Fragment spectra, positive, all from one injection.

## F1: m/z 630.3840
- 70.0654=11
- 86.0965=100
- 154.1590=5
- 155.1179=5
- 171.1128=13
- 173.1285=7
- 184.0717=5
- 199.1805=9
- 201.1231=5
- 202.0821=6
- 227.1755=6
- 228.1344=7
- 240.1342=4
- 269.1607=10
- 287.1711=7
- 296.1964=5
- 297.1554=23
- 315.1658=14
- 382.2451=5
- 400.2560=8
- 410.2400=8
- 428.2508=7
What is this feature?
Likely formula C28H51N7O9 ([M+H]+, ion C28H52N7O9+). This scan alone may not settle the call. (p = 0.75). RT = 2.9 min.
Assigned peaks: 70.0654: C4H8N+; 86.0965: C5H12N+; 154.1590: C10H20N+; 155.1179: C8H15N2O+; 171.1128: C8H15N2O2+; 173.1285: C8H17N2O2+; 184.0717: C7H10N3O3+; 199.1805: C11H23N2O+; 201.1231: C9H17N2O3+; 202.0821: C7H12N3O4+; 227.1755: C12H23N2O2+; 228.1344: C10H18N3O3+; 240.1342: C11H18N3O3+; 287.1711: C12H23N4O4+; 296.1964: C15H26N3O3+; 428.2508: C19H34N5O6+

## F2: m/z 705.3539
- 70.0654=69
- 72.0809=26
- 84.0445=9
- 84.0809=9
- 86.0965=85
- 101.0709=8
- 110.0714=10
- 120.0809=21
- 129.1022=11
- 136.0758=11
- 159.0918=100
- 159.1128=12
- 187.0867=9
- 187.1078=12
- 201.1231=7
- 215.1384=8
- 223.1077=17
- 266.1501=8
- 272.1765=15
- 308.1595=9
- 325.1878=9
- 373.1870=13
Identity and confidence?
Fragments with one fitting formula: 159.1128 C7H15N2O2+, 159.0918 C10H11N2+, 136.0758 C8H10NO+, 120.0809 C8H10N+, 110.0714 C5H8N3+, 101.0709 C4H9N2O+, 86.0965 C5H12N+, 84.0809 C5H10N+, 84.0445 C4H6NO+, 72.0809 C4H10N+, 70.0654 C4H8N+. Commonly read as 159.0918 (tryptophan immonium), 120.0809 (phenylalanine immonium), 86.0965 (leucine or isoleucine immonium), though other structures fit. RT = 2.9 min

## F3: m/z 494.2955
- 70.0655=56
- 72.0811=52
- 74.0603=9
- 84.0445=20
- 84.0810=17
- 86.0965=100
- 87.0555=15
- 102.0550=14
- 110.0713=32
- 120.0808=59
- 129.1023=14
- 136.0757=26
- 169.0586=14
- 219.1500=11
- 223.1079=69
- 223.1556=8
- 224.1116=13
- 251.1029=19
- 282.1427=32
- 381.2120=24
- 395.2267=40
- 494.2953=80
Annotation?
Fragments with one fitting formula: 136.0757 C8H10NO+, 120.0808 C8H10N+, 110.0713 C5H8N3+, 102.0550 C4H8NO2+, 87.0555 C3H7N2O+, 86.0965 C5H12N+, 84.0810 C5H10N+, 84.0445 C4H6NO+, 74.0603 C3H8NO+, 72.0811 C4H10N+, 70.0655 C4H8N+. Commonly read as 136.0757 (tyrosine immonium), 120.0808 (phenylalanine immonium), 110.0713 (histidine immonium), though other structures fit. RT = 2.9 min

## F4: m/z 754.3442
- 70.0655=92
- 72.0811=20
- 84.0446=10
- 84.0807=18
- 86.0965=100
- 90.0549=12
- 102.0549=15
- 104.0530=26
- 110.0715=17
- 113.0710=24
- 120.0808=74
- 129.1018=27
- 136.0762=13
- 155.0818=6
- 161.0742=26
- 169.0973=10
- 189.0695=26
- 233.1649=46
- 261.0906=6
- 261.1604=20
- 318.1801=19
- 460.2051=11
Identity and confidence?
Likely formula C33H51N7O11S ([M+H]+, ion C33H52N7O11S+). Likely class: Polypeptides. (p = 0.89). RT = 2.9 min.
Assigned peaks: 70.0655: C4H8N+; 72.0811: C4H10N+; 84.0446: C4H6NO+; 84.0807: C5H10N+; 86.0965: C5H12N+; 90.0549: C3H8NO2+; 102.0549: C4H8NO2+; 104.0530: C4H10NS+; 110.0715: C5H8N3+; 113.0710: C5H9N2O+; 120.0808: C8H10N+; 136.0762: C8H10NO+; 155.0818: C7H11N2O2+; 161.0742: C6H13N2OS+; 169.0973: C8H13N2O2+; 233.1649: C14H21N2O+; 261.1604: C15H21N2O2+; 460.2051: C18H30N5O9+

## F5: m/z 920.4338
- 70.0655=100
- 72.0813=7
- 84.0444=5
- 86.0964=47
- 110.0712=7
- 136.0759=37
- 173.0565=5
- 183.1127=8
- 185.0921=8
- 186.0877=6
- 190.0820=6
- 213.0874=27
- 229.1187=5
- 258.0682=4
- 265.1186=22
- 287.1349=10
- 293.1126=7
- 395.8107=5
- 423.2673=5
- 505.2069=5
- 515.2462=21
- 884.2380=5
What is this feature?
Likely formula C41H61N9O15 ([M+H]+, ion C41H62N9O15+). Likely class: Polypeptides. (p = 0.88). RT = 2.9 min.
Assigned peaks: 70.0655: C4H8N+; 72.0813: C4H10N+; 84.0444: C4H6NO+; 86.0964: C5H12N+; 110.0712: C5H8N3+; 136.0759: C8H10NO+; 183.1127: C9H15N2O2+; 185.0921: C8H13N2O3+; 186.0877: C7H12N3O3+; 190.0820: C6H12N3O4+; 213.0874: C9H13N2O4+; 229.1187: C10H17N2O4+; 293.1126: C14H17N2O5+

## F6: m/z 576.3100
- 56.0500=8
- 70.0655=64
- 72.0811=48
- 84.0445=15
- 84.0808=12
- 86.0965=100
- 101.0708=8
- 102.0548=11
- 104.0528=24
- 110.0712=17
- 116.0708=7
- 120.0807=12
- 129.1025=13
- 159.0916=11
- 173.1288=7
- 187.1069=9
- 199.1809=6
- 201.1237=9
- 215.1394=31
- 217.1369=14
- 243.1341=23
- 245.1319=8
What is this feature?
Fragments with one fitting formula: 173.1288 C8H17N2O2+, 159.0916 C10H11N2+, 120.0807 C8H10N+, 116.0708 C5H10NO2+, 110.0712 C5H8N3+, 102.0548 C4H8NO2+, 101.0708 C4H9N2O+, 86.0965 C5H12N+, 84.0808 C5H10N+, 84.0445 C4H6NO+, 72.0811 C4H10N+, 70.0655 C4H8N+, 56.0500 C3H6N+. Commonly read as 110.0712 (histidine immonium), 86.0965 (leucine or isoleucine immonium), 84.0445 (glutamate or glutamine fragment), though other structures fit. Tentative formulas, best first: C30H46N3O6S+ 0.47. RT = 2.9 min

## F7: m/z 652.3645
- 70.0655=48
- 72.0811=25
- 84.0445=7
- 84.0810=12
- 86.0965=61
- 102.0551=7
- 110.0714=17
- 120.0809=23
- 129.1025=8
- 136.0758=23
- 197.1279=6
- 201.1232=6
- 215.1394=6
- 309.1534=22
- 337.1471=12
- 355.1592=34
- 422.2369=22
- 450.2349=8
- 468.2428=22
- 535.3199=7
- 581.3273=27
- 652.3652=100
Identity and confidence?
Fragments with one fitting formula: 136.0758 C8H10NO+, 120.0809 C8H10N+, 110.0714 C5H8N3+, 102.0551 C4H8NO2+, 86.0965 C5H12N+, 84.0810 C5H10N+, 84.0445 C4H6NO+, 72.0811 C4H10N+, 70.0655 C4H8N+. Commonly read as 136.0758 (tyrosine immonium), 120.0809 (phenylalanine immonium), 110.0714 (histidine immonium), though other structures fit. RT = 2.9 min

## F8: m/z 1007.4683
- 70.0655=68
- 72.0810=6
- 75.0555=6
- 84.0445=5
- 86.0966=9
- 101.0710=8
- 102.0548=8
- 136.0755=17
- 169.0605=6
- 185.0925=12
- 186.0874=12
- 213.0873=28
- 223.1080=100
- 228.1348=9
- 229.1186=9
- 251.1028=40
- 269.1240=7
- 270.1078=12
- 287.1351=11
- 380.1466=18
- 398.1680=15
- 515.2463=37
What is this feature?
Tentative composition C44H67N10O17+. Likely class: Polypeptides. (p = 0.69). RT = 2.9 min.
Assigned peaks: 70.0655: C4H8N+; 72.0810: C4H10N+; 75.0555: C2H7N2O+; 84.0445: C4H6NO+; 86.0966: C5H12N+; 101.0710: C4H9N2O+; 102.0548: C4H8NO2+; 136.0755: C8H10NO+; 169.0605: C7H9N2O3+; 185.0925: C8H13N2O3+; 186.0874: C7H12N3O3+; 213.0873: C9H13N2O4+; 223.1080: C11H15N2O3+; 228.1348: C10H18N3O3+; 229.1186: C10H17N2O4+; 251.1028: C12H15N2O4+; 270.1078: C11H16N3O5+; 287.1351: C11H19N4O5+

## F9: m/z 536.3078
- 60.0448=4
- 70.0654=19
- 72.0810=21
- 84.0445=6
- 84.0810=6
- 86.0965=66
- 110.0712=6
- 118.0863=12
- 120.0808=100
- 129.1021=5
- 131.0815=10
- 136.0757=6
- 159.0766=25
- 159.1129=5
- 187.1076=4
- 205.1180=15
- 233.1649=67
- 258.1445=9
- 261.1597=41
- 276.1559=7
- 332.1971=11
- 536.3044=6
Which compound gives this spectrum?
Likely formula C26H41N5O7 ([M+H]+, ion C26H42N5O7+). Likely class: Carboxylic acids and derivatives. (p = 0.89). RT = 2.9 min.
Assigned peaks: 70.0654: C4H8N+; 72.0810: C4H10N+; 84.0445: C4H6NO+; 84.0810: C5H10N+; 86.0965: C5H12N+; 110.0712: C5H8N3+; 118.0863: C5H12NO2+; 120.0808: C8H10N+; 131.0815: C5H11N2O2+; 136.0757: C8H10NO+; 159.0766: C6H11N2O3+; 159.1129: C7H15N2O2+; 187.1076: C8H15N2O3+; 205.1180: C8H17N2O4+; 233.1649: C14H21N2O+; 258.1445: C11H20N3O4+; 261.1597: C15H21N2O2+; 276.1559: C11H22N3O5+; 332.1971: C18H26N3O3+; 536.3044: C26H42N5O7+ precursor

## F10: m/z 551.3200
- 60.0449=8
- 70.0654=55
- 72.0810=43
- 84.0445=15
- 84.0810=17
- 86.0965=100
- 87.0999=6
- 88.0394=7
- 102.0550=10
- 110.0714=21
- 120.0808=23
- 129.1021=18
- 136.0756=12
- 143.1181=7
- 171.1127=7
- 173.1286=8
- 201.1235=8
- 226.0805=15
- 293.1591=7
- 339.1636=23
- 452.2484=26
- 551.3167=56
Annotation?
Fragments with one fitting formula: 173.1286 C8H17N2O2+, 171.1127 C8H15N2O2+, 143.1181 C7H15N2O+, 136.0756 C8H10NO+, 120.0808 C8H10N+, 110.0714 C5H8N3+, 102.0550 C4H8NO2+, 88.0394 C3H6NO2+, 86.0965 C5H12N+, 84.0810 C5H10N+, 84.0445 C4H6NO+, 72.0810 C4H10N+, 70.0654 C4H8N+, 60.0449 C2H6NO+. Commonly read as 120.0808 (phenylalanine immonium), 110.0714 (histidine immonium), 86.0965 (leucine or isoleucine immonium), though other structures fit. RT = 2.9 min

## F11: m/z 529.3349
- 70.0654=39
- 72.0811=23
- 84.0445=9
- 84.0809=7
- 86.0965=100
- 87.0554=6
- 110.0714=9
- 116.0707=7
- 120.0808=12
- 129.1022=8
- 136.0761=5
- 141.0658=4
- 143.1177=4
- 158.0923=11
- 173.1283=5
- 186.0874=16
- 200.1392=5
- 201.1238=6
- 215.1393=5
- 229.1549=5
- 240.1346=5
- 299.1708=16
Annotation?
Likely formula C24H44N6O7 ([M+H]+, ion C24H45N6O7+). Likely class: Carboxylic acids and derivatives. This scan alone may not settle the call. (p = 0.80). RT = 2.9 min.
Assigned peaks: 70.0654: C4H8N+; 72.0811: C4H10N+; 84.0445: C4H6NO+; 84.0809: C5H10N+; 86.0965: C5H12N+; 87.0554: C3H7N2O+; 110.0714: C5H8N3+; 116.0707: C5H10NO2+; 120.0808: C8H10N+; 136.0761: C8H10NO+; 141.0658: C6H9N2O2+; 143.1177: C7H15N2O+; 158.0923: C6H12N3O2+; 173.1283: C8H17N2O2+; 186.0874: C7H12N3O3+; 200.1392: C9H18N3O2+; 201.1238: C9H17N2O3+; 215.1393: C10H19N2O3+; 229.1549: C11H21N2O3+; 240.1346: C11H18N3O3+; 299.1708: C13H23N4O4+

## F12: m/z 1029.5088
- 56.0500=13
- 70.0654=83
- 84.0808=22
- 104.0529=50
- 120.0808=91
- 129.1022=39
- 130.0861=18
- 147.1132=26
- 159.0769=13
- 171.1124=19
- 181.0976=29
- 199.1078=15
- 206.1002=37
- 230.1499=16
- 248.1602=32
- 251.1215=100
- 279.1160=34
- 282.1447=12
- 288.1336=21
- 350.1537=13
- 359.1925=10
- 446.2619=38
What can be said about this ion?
Tentative composition C48H73N10O13S+. (p = 0.72). RT = 2.9 min.
Structure candidates for C48H72N10O13S [M+H]+, most likely first: CSCCC(N)C(=O)NC(Cc1ccccc1)C(=O)NC(C)C(=O)NC(CO)C(=O)NC(Cc1ccccc1)C(=O)N1CCCC1C(=O)NC(C(=O)NC(C(=O)NC(CCCCN)C(=O)O)C(C)O)C(C)O (in silico), p=0.12; other, p=0.88
Assigned peaks: 56.0500: C3H6N+; 70.0654: C4H8N+; 84.0808: C5H10N+; 104.0529: C4H10NS+; 120.0808: C8H10N+; 130.0861: C6H12NO2+; 147.1132: C6H15N2O2+; 159.0769: C6H11N2O3+; 171.1124: C8H15N2O2+; 230.1499: C10H20N3O3+; 248.1602: C10H22N3O4+

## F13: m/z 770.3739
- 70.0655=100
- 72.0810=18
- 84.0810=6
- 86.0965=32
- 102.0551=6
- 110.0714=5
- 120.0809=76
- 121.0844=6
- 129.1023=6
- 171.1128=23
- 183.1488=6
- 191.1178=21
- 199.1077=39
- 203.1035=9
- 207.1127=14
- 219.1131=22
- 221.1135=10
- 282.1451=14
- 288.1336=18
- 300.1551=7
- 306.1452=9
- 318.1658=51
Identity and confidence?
Tentative composition C37H52N7O11+. Likely class: Carboxylic acids and derivatives. (p = 0.89). RT = 2.9 min.
Assigned peaks: 70.0655: C4H8N+; 72.0810: C4H10N+; 84.0810: C5H10N+; 86.0965: C5H12N+; 102.0551: C4H8NO2+; 110.0714: C5H8N3+; 120.0809: C8H10N+; 171.1128: C8H15N2O2+; 183.1488: C10H19N2O+; 191.1178: C11H15N2O+; 199.1077: C9H15N2O3+; 207.1127: C11H15N2O2+; 219.1131: C12H15N2O2+; 221.1135: C8H17N2O5+; 288.1336: C15H18N3O3+; 300.1551: C13H22N3O5+; 318.1658: C13H24N3O6+

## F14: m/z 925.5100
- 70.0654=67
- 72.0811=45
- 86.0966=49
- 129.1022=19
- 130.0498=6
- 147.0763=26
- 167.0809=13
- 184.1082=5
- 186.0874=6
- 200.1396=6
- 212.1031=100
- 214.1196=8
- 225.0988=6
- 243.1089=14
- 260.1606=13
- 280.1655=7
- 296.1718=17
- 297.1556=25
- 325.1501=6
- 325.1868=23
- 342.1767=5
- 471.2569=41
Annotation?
Tentative composition C40H77N8O12S2+. This ion alone may not settle the call. (p = 0.63). RT = 2.9 min.
Assigned peaks: 70.0654: C4H8N+; 72.0811: C4H10N+; 86.0966: C5H12N+; 130.0498: C5H8NO3+; 147.0763: C5H11N2O3+; 167.0809: C8H11N2O2+; 184.1082: C8H14N3O2+; 186.0874: C7H12N3O3+; 200.1396: C9H18N3O2+; 212.1031: C9H14N3O3+; 214.1196: C9H16N3O3+; 243.1089: C9H15N4O4+; 260.1606: C11H22N3O4+; 280.1655: C14H22N3O3+

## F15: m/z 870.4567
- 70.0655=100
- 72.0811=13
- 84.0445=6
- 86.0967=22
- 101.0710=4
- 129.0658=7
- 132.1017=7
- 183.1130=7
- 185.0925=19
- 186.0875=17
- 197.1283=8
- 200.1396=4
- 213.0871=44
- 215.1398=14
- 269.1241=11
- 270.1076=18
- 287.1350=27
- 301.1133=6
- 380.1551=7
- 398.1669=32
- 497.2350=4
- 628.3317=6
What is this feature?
Likely formula C38H63N9O14 ([M+H]+, ion C38H64N9O14+). Likely class: Polypeptides. (p = 0.75). RT = 3.0 min.
Assigned peaks: 70.0655: C4H8N+; 72.0811: C4H10N+; 84.0445: C4H6NO+; 86.0967: C5H12N+; 129.0658: C5H9N2O2+; 132.1017: C6H14NO2+; 183.1130: C9H15N2O2+; 185.0925: C8H13N2O3+; 186.0875: C7H12N3O3+; 197.1283: C10H17N2O2+; 213.0871: C9H13N2O4+; 215.1398: C10H19N2O3+; 270.1076: C11H16N3O5+

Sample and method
Sample origin: Mus musculus
Mass spectrometer: Q Exactive
Sample: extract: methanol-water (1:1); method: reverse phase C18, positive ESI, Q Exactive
Project: ABX 3D Mouse Plates 1-16
Keywords: 3DMouse
MassIVE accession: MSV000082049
